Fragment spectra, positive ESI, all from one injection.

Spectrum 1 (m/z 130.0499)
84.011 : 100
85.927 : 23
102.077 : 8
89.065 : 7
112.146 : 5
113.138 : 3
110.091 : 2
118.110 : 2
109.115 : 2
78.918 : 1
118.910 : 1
Tentative composition C5H8NO3+. A better scan would help confirm this. Some main peaks are unassigned, so the spectrum may be mixed. The spectrum may be mixed. Elutes at 0.3 min. CE 35.

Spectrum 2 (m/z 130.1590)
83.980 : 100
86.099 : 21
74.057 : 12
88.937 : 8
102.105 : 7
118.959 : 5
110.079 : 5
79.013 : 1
Tentative composition C8H20N+. Some main peaks are unassigned, so the spectrum may be mixed. The spectrum may be mixed. Elutes at 0.4 min. CE 35.

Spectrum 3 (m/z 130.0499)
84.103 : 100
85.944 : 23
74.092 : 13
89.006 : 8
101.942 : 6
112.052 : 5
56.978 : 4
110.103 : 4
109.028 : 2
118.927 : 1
Tentative composition C5H8NO3+. Some main peaks are unassigned, so the spectrum may be mixed. The spectrum may be mixed. Elutes at 1.3 min. CE 35.

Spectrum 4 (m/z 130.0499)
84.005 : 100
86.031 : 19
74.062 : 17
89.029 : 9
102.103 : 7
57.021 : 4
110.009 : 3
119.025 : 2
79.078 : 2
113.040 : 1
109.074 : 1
Tentative composition C5H8NO3+. Some main peaks are unassigned, so the spectrum may be mixed. The spectrum may be mixed. Elutes at 2.1 min. CE 35.

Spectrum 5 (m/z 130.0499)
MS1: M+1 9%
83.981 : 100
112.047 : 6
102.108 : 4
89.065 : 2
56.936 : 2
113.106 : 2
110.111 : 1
Tentative composition C5H8NO3+. Some main peaks are unassigned, so the spectrum may be mixed. Elutes at 3.5 min. CE 35.

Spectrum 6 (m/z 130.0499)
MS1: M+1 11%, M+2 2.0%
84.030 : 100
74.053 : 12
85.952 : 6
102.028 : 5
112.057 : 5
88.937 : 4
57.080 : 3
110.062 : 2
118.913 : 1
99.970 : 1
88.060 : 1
Tentative composition C5H8NO3+. Some main peaks are unassigned, so the spectrum may be mixed. Elutes at 3.9 min. CE 35.

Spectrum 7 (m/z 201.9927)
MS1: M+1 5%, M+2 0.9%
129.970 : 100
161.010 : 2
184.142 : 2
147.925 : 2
Reads as inorganic or metal-containing ion. Confidence 0.65. Elutes at 5.2 min. CE 35.

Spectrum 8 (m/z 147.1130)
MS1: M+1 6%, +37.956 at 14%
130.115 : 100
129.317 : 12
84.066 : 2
Tentative composition C6H15N2O2+. A better scan would help confirm this. Some main peaks are unassigned, so the spectrum may be mixed. Elutes at 5.3 min. CE 35.

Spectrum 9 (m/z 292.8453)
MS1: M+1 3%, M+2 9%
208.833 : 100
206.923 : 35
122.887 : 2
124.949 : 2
Reads as inorganic or metal-containing ion. Confidence 0.65. Elutes at 5.5 min. CE 35.

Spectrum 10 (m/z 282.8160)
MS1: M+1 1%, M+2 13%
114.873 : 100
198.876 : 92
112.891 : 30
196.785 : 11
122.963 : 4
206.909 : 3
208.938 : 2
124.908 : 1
Reads as inorganic or metal-containing ion. Confidence 0.65. Elutes at 5.6 min. CE 35.

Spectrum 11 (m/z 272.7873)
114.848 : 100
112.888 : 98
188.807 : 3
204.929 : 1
Reads as inorganic or metal-containing ion. Confidence 0.65. Elutes at 5.7 min. CE 35.

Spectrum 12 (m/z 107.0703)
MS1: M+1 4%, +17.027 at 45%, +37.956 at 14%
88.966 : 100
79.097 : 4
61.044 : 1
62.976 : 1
Tentative composition C4H11O3+. Some main peaks are unassigned, so the spectrum may be mixed. Elutes at 8.2 min. CE 35.

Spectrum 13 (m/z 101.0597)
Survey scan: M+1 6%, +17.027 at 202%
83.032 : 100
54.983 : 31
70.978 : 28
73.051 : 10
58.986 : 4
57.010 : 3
Composition C5H9O2+; not identified further. This ion alone may not settle the call. Some main peaks are unassigned, so the spectrum may be mixed. Elutes at 8.5 min. CE 35.

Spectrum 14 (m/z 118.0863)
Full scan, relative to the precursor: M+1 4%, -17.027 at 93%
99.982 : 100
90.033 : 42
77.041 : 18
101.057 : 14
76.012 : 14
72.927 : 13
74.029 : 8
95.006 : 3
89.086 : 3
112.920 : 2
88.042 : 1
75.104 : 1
Tentative composition C5H12NO2+. Some main peaks are unassigned, so the spectrum may be mixed. Elutes at 9.8 min. CE 35.

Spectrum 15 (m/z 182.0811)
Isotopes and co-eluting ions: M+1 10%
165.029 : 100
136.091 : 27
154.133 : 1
Composition C9H12NO3+; not identified further. A better scan would help confirm this. Some main peaks are unassigned, so the spectrum may be mixed. Elutes at 10.2 min. CE 35.

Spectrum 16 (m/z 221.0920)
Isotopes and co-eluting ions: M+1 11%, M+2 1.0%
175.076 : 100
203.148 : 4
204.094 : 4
Tentative composition C11H13N2O3+. A better scan would help confirm this. Elutes at 11.0 min. CE 35.

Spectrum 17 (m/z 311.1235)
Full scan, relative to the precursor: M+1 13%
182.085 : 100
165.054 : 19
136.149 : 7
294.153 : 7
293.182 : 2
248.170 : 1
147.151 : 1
Likely Glutamyltyrosine, NC(CCC(=O)NC(Cc1ccc(O)cc1)C(=O)O)C(=O)O or a close isomer (C14H18N2O6, [M+H]+). Confidence 0.75. Elutes at 15.2 min. CE 35.
Structure candidates for C14H18N2O6 [M+H]+, most likely first: Glutamyltyrosine, NC(CCC(=O)NC(Cc1ccc(O)cc1)C(=O)O)C(=O)O: 0.44 | alpha-Glutamyl-Tyrosine, NC(CCC(=O)O)C(=O)NC(Cc1ccc(O)cc1)C(=O)O: 0.08 | none of these: 0.48

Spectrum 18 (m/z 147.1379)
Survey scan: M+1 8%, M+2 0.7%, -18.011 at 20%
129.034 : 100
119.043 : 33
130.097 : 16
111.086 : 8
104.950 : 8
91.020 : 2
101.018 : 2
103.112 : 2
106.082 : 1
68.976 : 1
Tentative composition C8H19O2+. Some main peaks are unassigned, so the spectrum may be mixed. Elutes at 20.5 min. CE 35.

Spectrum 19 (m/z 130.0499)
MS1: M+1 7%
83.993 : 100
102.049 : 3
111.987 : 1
Tentative composition C5H8NO3+. A better scan would help confirm this. Some main peaks are unassigned, so the spectrum may be mixed. Elutes at 28.0 min. CE 35.

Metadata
Listed for the study as a whole: Physcomitrium patens, blank sample
Mass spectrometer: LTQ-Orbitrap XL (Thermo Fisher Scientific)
Run details: organism: Physcomitrium patens; tissue: gametophore; strain: Gransden; treatment: 34S treatment
Data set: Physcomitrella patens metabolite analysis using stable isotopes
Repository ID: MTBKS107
